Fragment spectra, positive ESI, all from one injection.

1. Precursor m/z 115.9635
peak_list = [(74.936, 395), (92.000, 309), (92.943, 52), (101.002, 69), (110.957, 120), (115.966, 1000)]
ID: Reads as inorganic or metal-containing ion. This scan alone may not settle the call. tR 11.4 min.

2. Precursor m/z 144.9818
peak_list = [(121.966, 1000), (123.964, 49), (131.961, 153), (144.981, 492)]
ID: Reads as inorganic or metal-containing ion. tR 11.6 min.

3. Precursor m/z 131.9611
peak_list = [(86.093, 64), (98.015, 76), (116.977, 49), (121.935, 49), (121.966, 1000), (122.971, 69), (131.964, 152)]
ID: Reads as inorganic or metal-containing ion. tR 11.8 min.

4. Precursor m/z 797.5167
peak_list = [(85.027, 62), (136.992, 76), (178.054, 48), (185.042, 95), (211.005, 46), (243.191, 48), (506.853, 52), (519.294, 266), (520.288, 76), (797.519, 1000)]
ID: Ion formula probably C45H74NaO10+. tR 12.1 min.

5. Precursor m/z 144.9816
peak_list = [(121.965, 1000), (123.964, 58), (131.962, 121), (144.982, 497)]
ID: Reads as inorganic or metal-containing ion. tR 12.4 min.

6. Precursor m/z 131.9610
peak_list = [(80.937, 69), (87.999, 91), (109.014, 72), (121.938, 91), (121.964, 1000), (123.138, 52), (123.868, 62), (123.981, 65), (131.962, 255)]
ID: Reads as inorganic or metal-containing ion. tR 13.0 min.

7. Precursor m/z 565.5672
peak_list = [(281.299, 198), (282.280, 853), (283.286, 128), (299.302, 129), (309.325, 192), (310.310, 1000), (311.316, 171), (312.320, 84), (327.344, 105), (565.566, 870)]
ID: Likely N-[2-(hexadecanoylamino)ethyl]octadecanamide, CCCCCCCCCCCCCCCCCC(=O)NCCNC(=O)CCCCCCCCCCCCCCC or a close isomer (C36H72N2O2, [M+H]+). Class: Fatty Acyls. This scan alone may not settle the call. tR 13.1 min.
Peaks: 282.280 = C18H36NO+ | 309.325 = C20H41N2+ | 310.310 = C20H40NO+ | 565.566 = C36H73N2O2+ (precursor)
Chance of each structure for C36H72N2O2 [M+H]+: N-[2-(hexadecanoylamino)ethyl]octadecanamide, CCCCCCCCCCCCCCCCCC(=O)NCCNC(=O)CCCCCCCCCCCCCCC 0.74 | none of these 0.26

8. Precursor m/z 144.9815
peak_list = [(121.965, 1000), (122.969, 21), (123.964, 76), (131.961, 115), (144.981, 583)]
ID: Reads as inorganic or metal-containing ion. tR 13.4 min.

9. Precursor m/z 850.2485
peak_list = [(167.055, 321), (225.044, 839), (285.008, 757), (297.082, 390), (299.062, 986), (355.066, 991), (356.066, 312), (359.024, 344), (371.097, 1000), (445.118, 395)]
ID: Reads as siloxane background ion. This scan alone may not settle the call. tR 13.4 min.

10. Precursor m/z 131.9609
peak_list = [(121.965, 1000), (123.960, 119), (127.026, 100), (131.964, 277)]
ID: Reads as inorganic or metal-containing ion. This scan alone may not settle the call. tR 13.6 min.

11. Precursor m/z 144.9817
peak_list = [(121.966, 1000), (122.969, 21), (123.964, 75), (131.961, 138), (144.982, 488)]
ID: Reads as inorganic or metal-containing ion. tR 14.0 min.

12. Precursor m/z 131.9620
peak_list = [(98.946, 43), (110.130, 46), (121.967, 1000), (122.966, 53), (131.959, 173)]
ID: Reads as inorganic or metal-containing ion. This scan alone may not settle the call. tR 14.1 min.

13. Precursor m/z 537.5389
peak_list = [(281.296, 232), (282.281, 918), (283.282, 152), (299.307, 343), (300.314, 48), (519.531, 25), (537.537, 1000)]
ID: Composition C34H69N2O2+; not identified further. This scan alone may not settle the call. tR 14.3 min.

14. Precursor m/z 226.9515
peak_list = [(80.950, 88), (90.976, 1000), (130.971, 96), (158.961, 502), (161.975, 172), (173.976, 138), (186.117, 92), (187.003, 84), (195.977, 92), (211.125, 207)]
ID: Likely salt cluster ion: C3HO4F3Na3+. This scan alone may not settle the call. tR 14.5 min.

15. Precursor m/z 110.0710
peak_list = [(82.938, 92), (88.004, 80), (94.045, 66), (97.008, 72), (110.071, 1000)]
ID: Likely formula C5H7N3 ([M+H]+, ion C5H8N3+). tR 14.6 min.

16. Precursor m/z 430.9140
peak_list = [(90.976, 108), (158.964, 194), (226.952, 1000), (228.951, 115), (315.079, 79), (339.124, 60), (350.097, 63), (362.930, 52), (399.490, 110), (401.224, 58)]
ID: Reads as inorganic or metal-containing ion. tR 14.6 min.

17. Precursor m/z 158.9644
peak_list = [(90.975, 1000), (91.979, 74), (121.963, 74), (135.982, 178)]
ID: Reads as inorganic or metal-containing ion. This scan alone may not settle the call. tR 14.6 min.

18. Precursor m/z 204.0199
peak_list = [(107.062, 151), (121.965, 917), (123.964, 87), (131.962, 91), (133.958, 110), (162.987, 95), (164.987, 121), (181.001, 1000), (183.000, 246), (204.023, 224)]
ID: Likely iron adduct ion: FeC5H12N2O3+. This scan alone may not settle the call. tR 14.6 min.

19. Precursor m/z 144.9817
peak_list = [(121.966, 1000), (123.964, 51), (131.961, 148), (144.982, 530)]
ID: Reads as inorganic or metal-containing ion. tR 14.6 min.

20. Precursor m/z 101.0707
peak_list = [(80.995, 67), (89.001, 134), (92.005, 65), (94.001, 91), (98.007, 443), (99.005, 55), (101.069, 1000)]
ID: Composition C4H9N2O+; not identified further. This scan alone may not settle the call. tR 14.6 min.

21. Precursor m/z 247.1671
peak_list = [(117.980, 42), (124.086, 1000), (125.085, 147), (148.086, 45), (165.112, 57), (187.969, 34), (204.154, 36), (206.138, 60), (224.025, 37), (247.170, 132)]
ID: Composition C12H19N6+; not identified further. This scan alone may not settle the call. tR 14.6 min.
Peaks: 124.086 = C6H10N3+ | 148.086 = C8H10N3+ (loss of C4H9N3) | 165.112 = C8H13N4+ (loss of C4H6N2) | 206.138 = C10H16N5+ (loss of C2H3N)

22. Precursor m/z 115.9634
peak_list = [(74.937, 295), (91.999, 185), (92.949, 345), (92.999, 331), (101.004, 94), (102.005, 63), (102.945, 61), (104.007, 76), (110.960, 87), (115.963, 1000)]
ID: Reads as inorganic or metal-containing ion. This scan alone may not settle the call. tR 14.7 min.

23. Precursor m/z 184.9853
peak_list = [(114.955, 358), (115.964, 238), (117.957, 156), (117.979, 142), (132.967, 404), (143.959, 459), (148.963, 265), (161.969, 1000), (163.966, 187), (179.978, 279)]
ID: Reads as inorganic or metal-containing ion. tR 14.7 min.

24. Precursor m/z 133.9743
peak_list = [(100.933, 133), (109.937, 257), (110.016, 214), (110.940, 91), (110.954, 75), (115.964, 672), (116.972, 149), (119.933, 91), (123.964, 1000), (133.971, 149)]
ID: Reads as inorganic or metal-containing ion. tR 14.7 min.

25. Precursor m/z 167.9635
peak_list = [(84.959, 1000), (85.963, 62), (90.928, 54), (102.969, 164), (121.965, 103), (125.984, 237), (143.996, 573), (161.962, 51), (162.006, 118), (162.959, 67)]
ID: Reads as inorganic or metal-containing ion. tR 14.7 min.

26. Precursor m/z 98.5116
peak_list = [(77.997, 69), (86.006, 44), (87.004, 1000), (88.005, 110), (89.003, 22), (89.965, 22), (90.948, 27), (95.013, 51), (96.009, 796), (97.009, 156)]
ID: Not annotated. tR 14.7 min.

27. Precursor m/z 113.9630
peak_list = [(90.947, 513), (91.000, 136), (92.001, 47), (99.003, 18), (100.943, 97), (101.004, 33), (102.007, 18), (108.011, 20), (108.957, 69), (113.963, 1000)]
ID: Likely iron adduct ion: FeC2H4NO+. This scan alone may not settle the call. tR 14.8 min.

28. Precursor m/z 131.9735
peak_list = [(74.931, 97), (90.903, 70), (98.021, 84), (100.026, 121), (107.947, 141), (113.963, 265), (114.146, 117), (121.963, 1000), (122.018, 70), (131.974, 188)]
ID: Likely iron adduct ion: FeC2H6NO2+. This scan alone may not settle the call. tR 14.8 min.

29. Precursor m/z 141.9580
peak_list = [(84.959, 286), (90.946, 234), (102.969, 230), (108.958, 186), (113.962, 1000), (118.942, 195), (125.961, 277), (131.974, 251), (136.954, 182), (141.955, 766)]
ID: Reads as inorganic or metal-containing ion. This scan alone may not settle the call. tR 14.8 min.

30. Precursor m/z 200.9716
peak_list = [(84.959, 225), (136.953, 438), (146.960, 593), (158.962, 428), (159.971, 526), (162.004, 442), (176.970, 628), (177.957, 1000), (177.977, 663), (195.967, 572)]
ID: Reads as inorganic or metal-containing ion. tR 14.8 min.

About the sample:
Source: Citrus medica
Acquired on: maXis 4G
Study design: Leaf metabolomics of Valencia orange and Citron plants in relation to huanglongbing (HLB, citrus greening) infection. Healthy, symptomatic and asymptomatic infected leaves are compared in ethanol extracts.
Run details: strain: Citron; extract: ethanol; material: leaf
Title: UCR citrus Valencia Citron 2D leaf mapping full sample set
